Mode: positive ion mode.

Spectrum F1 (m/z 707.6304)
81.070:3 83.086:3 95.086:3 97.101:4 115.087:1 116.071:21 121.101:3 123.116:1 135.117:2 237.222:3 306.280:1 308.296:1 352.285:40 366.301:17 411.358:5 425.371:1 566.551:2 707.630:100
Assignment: Small ions: 121.101 C9H13+, 116.071 C5H10NO2+, 97.101 C7H13+, 95.086 C7H11+, 83.086 C6H11+, 81.070 C6H9+. Candidate ion formulas, none certain: C43H83N2O5+, score 0.42. tR 318 s.

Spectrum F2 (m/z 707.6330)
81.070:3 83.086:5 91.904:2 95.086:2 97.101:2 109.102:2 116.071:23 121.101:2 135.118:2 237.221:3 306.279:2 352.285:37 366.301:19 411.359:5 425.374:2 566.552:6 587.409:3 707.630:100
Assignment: Small ions: 121.101 C9H13+, 116.071 C5H10NO2+, 95.086 C7H11+, 83.086 C6H11+, 81.070 C6H9+. tR 300 s.

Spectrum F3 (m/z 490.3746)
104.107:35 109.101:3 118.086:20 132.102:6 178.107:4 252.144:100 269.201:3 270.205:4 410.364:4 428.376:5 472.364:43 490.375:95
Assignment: [M+H]+ of C26H51NO7; probably LDGCC 16:0, CCCCCCCCCCCCCCCC(=O)OCC(O)COC(OCC[N+](C)(C)C)C(=O)[O-] or a near isomer. Confidence 0.83. tR 308 s.
Peak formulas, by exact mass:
- 490.375 = precursor
- 472.364 = C26H50NO6+
- 252.144 = C10H22NO6+
- 178.107 = C7H16NO4+
- 132.102 = C6H14NO2+
- 118.086 = C5H12NO2+
- 104.107 = C5H14NO+
Chance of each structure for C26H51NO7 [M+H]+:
- LDGCC 16:0, CCCCCCCCCCCCCCCC(=O)OCC(O)COC(OCC[N+](C)(C)C)C(=O)[O-]: 18%
- not listed: 82%

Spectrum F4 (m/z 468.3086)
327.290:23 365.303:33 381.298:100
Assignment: Tentative composition C22H47NO7P+. tR 307 s.

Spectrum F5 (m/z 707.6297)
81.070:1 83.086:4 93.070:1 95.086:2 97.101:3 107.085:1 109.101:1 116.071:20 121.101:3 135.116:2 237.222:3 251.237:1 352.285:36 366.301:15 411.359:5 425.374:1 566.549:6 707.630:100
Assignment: Small ions: 135.116 C10H15+, 121.101 C9H13+, 116.071 C5H10NO2+, 97.101 C7H13+, 83.086 C6H11+. Candidate ion formulas, none certain: C43H83N2O5+, score 0.38. tR 311 s.

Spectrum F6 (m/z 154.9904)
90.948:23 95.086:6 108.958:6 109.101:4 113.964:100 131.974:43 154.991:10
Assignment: Likely iron adduct ion: FeC4H7N2O+. Confidence 0.92. tR 261 s.

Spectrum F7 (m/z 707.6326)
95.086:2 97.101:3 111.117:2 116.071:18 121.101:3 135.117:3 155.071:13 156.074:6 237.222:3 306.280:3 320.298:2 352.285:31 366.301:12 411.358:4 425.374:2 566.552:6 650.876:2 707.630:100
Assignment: Small ions: 155.071 C8H11O3+, 135.117 C10H15+, 121.101 C9H13+, 116.071 C5H10NO2+, 111.117 C8H15+, 97.101 C7H13+, 95.086 C7H11+. Candidate ion formulas, none certain: C43H83N2O5+, score 0.19. tR 286 s.

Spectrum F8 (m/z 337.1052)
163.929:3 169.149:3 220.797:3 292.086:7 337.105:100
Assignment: Composition C18H18NaO5+; not identified further. Another ion of the same compound would help confirm this. tR 223 s.

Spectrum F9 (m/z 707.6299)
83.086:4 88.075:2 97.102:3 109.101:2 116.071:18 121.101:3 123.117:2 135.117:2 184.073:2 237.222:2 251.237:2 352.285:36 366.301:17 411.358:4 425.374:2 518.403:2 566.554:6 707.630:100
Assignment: Small ions: 135.117 C10H15+, 123.117 C9H15+, 121.101 C9H13+, 116.071 C5H10NO2+, 97.102 C7H13+, 88.075 C4H10NO+, 83.086 C6H11+. Candidate ion formulas, none certain: C43H83N2O5+, score 0.36. tR 307 s.

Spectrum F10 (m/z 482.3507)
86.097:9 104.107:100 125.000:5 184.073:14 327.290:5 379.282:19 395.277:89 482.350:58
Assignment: Small ions: 104.107 C5H14NO+, 86.097 C5H12N+. Often a marker: 104.107 (choline); isomers are possible. tR 301 s.

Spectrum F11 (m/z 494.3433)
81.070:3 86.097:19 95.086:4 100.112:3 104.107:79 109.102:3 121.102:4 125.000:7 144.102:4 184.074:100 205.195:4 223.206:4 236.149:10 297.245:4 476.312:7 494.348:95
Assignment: Small ions: 104.107 C5H14NO+, 86.097 C5H12N+. Often a marker: 104.107 (choline); isomers are possible. tR 280 s.

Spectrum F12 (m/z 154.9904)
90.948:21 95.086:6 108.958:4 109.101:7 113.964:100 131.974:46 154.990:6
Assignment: Likely iron adduct ion: FeC4H7N2O+. Confidence 0.92. tR 213 s.

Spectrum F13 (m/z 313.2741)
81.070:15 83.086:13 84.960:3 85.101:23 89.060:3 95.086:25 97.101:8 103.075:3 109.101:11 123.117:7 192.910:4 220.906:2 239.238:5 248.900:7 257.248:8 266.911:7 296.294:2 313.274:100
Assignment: Probably MG 16:0, C19H38O4, as [M+H-H2O]+. Confidence 0.81. tR 310 s.
Peak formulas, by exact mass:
- 313.274 = precursor
- 257.248 = C16H33O2+
- 239.238 = C16H31O+
- 123.117 = C9H15+
- 109.101 = C8H13+
- 103.075 = C5H11O2+
- 97.101 = C7H13+
- 95.086 = C7H11+
- 85.101 = C6H13+
- 83.086 = C6H11+
- 81.070 = C6H9+

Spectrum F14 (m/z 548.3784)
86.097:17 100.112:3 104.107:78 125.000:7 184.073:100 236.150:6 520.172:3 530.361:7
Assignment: Small ions: 104.107 C5H14NO+, 86.097 C5H12N+. Often a marker: 104.107 (choline); isomers are possible. tR 317 s.

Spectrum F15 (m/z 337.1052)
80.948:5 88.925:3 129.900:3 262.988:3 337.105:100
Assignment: Composition C18H18NaO5+; not identified further. Another ion of the same compound would help confirm this. tR 238 s.

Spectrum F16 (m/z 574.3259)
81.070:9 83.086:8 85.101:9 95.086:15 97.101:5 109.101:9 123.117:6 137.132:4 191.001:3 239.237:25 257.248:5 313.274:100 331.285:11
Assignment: A weak lead: SQMG 16:0, C25H48O11S, [M+NH4]+. Confidence 0.59. tR 287 s.
Peak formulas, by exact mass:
- 331.285 = C19H39O4+
- 313.274 = C19H37O3+
- 257.248 = C16H33O2+
- 239.237 = C16H31O+
- 123.117 = C9H15+
- 109.101 = C8H13+
- 97.101 = C7H13+
- 95.086 = C7H11+
- 85.101 = C6H13+
- 83.086 = C6H11+
- 81.070 = C6H9+

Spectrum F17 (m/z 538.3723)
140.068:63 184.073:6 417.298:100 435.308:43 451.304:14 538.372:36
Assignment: [M+Na]+ of C28H53NO7; a weak lead is LDGCC 18:1, CCCCCCCCC=CCCCCCCCC(=O)OCC(O)COC(OCC[N+](C)(C)C)C(=O)[O-] or something close to it. Another ion of the same compound would help confirm this. Confidence 0.61. tR 315 s.
Peak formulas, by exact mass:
- 538.372 = precursor
- 435.308 = C24H44NaO5+
- 417.298 = C24H42NaO4+
- 140.068 = C5H11NNaO2+

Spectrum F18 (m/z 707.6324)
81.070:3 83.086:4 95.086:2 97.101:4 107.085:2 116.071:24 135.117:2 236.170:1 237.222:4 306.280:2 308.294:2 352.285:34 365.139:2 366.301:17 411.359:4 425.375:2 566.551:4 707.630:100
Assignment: Small ions: 135.117 C10H15+, 116.071 C5H10NO2+, 97.101 C7H13+, 83.086 C6H11+, 81.070 C6H9+. Candidate ion formulas, none certain: C43H83N2O5+, score 0.23. tR 315 s.

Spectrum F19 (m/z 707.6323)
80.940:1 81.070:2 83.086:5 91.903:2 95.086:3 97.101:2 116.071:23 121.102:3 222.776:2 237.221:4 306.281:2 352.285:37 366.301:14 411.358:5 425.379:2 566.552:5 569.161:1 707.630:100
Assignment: Small ions: 121.102 C9H13+, 116.071 C5H10NO2+, 97.101 C7H13+, 95.086 C7H11+, 83.086 C6H11+, 81.070 C6H9+. Candidate ion formulas, none certain: C43H83N2O5+, score 0.25. tR 309 s.

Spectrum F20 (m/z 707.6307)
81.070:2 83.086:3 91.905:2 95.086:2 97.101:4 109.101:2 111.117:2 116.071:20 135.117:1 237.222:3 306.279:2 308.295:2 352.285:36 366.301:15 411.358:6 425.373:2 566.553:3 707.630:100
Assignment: Small ions: 116.071 C5H10NO2+, 97.101 C7H13+, 95.086 C7H11+, 83.086 C6H11+, 81.070 C6H9+. Candidate ion formulas, none certain: C43H83N2O5+, score 0.41. tR 300 s.

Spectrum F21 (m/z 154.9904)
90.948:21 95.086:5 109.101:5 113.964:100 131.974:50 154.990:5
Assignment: Likely iron adduct ion: FeC4H7N2O+. Confidence 0.92. tR 241 s.

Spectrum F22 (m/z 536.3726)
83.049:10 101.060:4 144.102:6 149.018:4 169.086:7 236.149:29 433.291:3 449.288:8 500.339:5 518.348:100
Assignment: Tentative composition C27H55NO7P+. Some main peaks are unassigned, so the spectrum may be mixed. tR 248 s.

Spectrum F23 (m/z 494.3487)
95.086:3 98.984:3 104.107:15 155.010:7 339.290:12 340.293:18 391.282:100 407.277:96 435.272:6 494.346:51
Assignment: Tentative composition C28H48NO6+. The call may need more than this one scan. tR 298 s.

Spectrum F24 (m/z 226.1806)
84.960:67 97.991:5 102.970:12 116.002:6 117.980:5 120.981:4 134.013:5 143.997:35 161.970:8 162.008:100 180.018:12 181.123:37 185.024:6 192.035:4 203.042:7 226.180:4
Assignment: Tentative composition C13H24NO2+. This scan alone may not settle the call. Some main peaks are unassigned, so the spectrum may be mixed. tR 225 s.

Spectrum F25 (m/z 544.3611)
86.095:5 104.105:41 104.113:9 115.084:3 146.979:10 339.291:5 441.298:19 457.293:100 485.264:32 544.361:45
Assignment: Tentative composition C32H50NO6+. Another ion of the same compound would help confirm this. tR 298 s.

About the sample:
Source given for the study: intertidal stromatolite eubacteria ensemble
Mass spectrometer: Q Exactive
Study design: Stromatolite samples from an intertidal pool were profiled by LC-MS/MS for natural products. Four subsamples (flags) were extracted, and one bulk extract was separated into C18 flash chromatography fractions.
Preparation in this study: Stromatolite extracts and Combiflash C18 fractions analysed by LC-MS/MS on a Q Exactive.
This injection: material: stromatolite; flag: 7; setting: intertidal pool
Title: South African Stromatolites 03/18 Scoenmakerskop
